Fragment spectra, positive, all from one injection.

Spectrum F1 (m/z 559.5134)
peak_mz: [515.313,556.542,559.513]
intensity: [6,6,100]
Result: Tentative composition C34H68N2NaO2+. This ion alone may not settle the call. RT 720 s.

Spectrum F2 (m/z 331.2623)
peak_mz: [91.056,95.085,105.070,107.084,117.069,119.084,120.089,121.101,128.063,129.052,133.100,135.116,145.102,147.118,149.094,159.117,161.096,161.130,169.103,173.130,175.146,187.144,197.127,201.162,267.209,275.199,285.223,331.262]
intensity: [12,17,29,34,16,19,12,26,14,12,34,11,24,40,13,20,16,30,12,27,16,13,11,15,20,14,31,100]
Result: Composition C22H35O2+; not identified further. RT 530 s.

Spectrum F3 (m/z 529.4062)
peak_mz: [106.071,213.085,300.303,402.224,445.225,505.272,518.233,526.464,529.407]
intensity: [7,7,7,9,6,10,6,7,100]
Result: Composition C28H58NaO7+; not identified further. This ion alone may not settle the call. RT 524 s.

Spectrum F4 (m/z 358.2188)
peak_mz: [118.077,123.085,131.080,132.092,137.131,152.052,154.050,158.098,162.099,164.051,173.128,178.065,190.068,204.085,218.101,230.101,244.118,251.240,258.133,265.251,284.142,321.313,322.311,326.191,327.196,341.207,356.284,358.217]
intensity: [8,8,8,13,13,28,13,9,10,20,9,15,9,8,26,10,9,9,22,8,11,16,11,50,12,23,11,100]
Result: Mass differences fit CH4O to 326.191. Low-mass fragments fit 154.050 C7H8NO3+. Formula: undetermined. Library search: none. RT 496 s.

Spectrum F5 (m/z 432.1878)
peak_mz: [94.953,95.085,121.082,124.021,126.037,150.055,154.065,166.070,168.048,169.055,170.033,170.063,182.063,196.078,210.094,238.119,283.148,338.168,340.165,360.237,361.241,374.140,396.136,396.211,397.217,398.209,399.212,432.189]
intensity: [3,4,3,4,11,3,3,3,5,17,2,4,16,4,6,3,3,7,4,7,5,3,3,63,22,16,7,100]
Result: Mass differences fit HCl to 396.211. Low-mass fragments fit 95.085 C7H11+. Formula: undetermined. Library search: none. RT 523 s.

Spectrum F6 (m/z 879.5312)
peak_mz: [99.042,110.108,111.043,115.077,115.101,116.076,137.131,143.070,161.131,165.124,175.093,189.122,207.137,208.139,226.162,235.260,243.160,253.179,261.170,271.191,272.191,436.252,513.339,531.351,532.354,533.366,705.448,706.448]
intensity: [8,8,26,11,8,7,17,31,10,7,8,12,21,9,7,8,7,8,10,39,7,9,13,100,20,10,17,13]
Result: Low-mass fragments fit 161.131 C12H17+, 137.131 C10H17+. Formula: undetermined. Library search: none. RT 423 s.

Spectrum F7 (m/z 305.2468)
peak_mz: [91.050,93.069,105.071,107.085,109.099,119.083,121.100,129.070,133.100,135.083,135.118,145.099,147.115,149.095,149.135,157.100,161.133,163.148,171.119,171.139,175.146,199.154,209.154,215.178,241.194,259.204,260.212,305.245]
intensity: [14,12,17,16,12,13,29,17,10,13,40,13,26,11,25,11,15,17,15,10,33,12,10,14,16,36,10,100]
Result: Composition C20H33O2+; not identified further. RT 509 s.

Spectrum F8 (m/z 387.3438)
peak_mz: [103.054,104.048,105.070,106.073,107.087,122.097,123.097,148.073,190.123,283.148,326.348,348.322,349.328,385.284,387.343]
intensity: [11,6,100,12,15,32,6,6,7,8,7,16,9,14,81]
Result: Tentative composition C26H44NO+. What was isolated is the M+1 isotope of that ion. RT 546 s.

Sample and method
Organism or sample type: Alcyonacea (coral)
Instrument: maXis 4G
Study design: Extracts of coral samples and some cyanobacterial collections were profiled by LC-MS/MS for a GNPS molecular networking survey.
Preparation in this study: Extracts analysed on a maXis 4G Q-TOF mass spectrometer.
This injection: material: coral extract; method: maXis 4G, LC-MS/MS
Project: SIO coral
Accession: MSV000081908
